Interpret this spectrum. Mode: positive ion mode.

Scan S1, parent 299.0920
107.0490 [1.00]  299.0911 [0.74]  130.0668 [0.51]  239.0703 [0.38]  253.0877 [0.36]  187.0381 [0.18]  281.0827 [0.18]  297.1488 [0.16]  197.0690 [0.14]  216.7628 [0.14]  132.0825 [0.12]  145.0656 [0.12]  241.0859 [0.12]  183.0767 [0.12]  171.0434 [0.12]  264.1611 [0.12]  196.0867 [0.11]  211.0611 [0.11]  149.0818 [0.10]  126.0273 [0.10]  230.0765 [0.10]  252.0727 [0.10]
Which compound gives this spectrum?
Tentative composition C17H15O5+. Elutes at 3.1 min.

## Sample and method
Organism or sample type: Mus musculus
Instrument: maXis
Material: cecum
Treatment: poly I:C, no Streptococcus
Project: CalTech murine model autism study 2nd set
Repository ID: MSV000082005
